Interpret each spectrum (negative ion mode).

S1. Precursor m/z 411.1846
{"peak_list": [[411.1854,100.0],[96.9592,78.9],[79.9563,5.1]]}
Tentative composition C21H31O6S-. This ion alone may not settle the call. It comes off at 2.9 min.

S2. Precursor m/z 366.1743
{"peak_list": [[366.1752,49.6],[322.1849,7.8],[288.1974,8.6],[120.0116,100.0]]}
Ranked ion formulas (unconfirmed): C19H28NO4S- 0.89. The first would be C19H29NO4S as [M-H]-. Under C19H28NO4S-: fragments: 322.1849 C18H28NO2S-, 288.1974 C18H26NO2-, 120.0116 C3H6NO2S-. It comes off at 3.3 min.

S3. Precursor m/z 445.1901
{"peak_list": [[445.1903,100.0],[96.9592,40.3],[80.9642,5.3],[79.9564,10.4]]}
Ranked ion formulas (unconfirmed): C23H30FN4S2- 0.11. It comes off at 3.4 min.

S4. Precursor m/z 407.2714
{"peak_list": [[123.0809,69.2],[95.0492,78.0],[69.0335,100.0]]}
Tentative composition C24H37O5-. The selected precursor is its M+2 isotope peak. The spectrum may be mixed. It comes off at 3.5 min.

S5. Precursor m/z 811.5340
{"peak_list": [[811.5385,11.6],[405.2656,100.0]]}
Tentatively 3-alpha-7-beta-12-keto, CC(CCC(=O)O)C1CCC2C3C(O)CC4CC(O)CCC4(C)C3CC(=O)C12C or a related isomer (C24H38O5, [2M-H]-). Likely class: Steroids and steroid derivatives. This ion alone may not settle the call. Estimated probability 0.58. It comes off at 3.5 min.
Fragment ions: 405.2656: C24H37O5-; 811.5385: precursor

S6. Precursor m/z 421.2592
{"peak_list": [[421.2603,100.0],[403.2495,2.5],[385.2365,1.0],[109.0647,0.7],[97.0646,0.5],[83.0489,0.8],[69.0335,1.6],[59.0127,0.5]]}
Tentative composition C24H37O6-. It comes off at 3.7 min.

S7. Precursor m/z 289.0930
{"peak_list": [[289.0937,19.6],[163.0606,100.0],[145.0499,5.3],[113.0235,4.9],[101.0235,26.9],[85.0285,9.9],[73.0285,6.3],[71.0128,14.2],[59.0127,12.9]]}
Likely formula C12H18O8 ([M-H]-, ion C12H17O8-). Estimated probability 0.84. It comes off at 5.2 min.
Fragment ions: 145.0499: C6H9O4-; 163.0606: C6H11O5-; 289.0937: precursor

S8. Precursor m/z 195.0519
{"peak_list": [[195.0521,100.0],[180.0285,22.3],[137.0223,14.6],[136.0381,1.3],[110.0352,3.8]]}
[M-H]- of C7H8N4O3; best candidate, uncertain: 1,7-dimethyluric acid, Cn1c(=O)[nH]c2[nH]c(=O)n(C)c2c1=O. Likely class: Imidazopyrimidines. Estimated probability 0.57. It comes off at 5.3 min.
Fragment ions: 110.0352: C4H4N3O-; 137.0223: C5H3N3O2-•; 180.0285: C6H4N4O3-•; 195.0521: precursor
Ranked candidates for C7H8N4O3 [M-H]-: 57% 1,7-dimethyluric acid, Cn1c(=O)[nH]c2[nH]c(=O)n(C)c2c1=O; 7% 6,8-dihydroxy-3,7-dimethylpurin-2-one, Cn1c(=O)[nH]c(=O)c2c1[nH]c(=O)n2C; 5% 1,3-dimethyluric acid, Cn1c(=O)c2[nH]c(=O)[nH]c2n(C)c1=O; 31% none of these

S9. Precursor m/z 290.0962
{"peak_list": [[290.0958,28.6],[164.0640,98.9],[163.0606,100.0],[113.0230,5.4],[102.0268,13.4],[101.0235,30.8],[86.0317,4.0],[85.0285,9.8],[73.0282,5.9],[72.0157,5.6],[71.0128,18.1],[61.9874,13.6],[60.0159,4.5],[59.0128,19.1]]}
Composition C12H17O8-; not identified further. The selected precursor is its M+1 isotope peak. It comes off at 5.4 min.

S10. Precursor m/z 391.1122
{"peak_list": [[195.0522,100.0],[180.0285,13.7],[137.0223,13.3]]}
Tentative composition C16H18F3N2O6-. This ion alone may not settle the call. Estimated probability 0.82. It comes off at 5.4 min.
Fragment ions: 137.0223: C5H4F3O-; 180.0285: C6H5F3NO2-

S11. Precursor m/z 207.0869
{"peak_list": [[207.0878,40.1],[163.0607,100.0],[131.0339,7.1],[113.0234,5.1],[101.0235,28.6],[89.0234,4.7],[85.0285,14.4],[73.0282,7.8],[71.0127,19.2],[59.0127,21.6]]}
Tentative composition C8H15O6-. The call may need more than this one scan. Estimated probability 0.79. It comes off at 5.7 min.
Fragment ions: 163.0607: C6H11O5-; 207.0878: precursor

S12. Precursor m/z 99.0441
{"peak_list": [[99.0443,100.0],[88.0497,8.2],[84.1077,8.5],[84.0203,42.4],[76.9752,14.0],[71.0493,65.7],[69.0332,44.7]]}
Neutral losses: CO to 71.0493, CH2O to 69.0332. It comes off at 5.9 min.

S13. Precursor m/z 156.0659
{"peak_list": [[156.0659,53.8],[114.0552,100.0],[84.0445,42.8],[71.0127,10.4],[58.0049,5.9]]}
Tentative composition C7H10NO3-. Likely class: Carboxylic acids and derivatives. Possibly formed in the source. Estimated probability 0.55. It comes off at 6.0 min.
Fragment ions: 84.0445: C4H6NO-; 114.0552: C5H8NO2-; 156.0659: precursor

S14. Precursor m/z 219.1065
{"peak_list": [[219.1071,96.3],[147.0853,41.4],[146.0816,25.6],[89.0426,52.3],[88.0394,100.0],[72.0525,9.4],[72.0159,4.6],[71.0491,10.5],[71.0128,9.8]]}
[M-H]- of C9H17NO5, probably pantothenic acid, CC(C)(CO)C(O)C(=O)NCCC(=O)O. The selected precursor is its M+1 isotope peak. Estimated probability 0.71. It comes off at 6.1 min.

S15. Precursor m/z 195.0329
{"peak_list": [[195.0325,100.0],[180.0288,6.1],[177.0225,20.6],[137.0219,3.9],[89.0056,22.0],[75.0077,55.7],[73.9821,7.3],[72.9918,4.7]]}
Tentative composition C6H11O5S-. It comes off at 6.2 min.

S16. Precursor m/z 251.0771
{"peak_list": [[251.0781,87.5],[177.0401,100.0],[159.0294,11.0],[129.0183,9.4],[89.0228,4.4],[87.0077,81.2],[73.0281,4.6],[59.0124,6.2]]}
Tentative composition C9H15O8-. Estimated probability 0.75. It comes off at 7.3 min.
Fragment ions: 159.0294: C6H7O5-; 177.0401: C6H9O6-; 251.0781: precursor

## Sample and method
Organism: Homo sapiens
Instrument: Thermo Q Exactive HF hybrid Orbitrap
Preparation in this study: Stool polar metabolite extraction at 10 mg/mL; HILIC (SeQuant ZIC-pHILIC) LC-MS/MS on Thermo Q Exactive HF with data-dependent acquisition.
Clinical group: peanut allergic
Time: infancy
Material: feces
This injection: chromatography: HILIC; SeQuant ZIC-pHILIC (150 x 2.1 mm,5um); allergic infant: Allergic infant
Study: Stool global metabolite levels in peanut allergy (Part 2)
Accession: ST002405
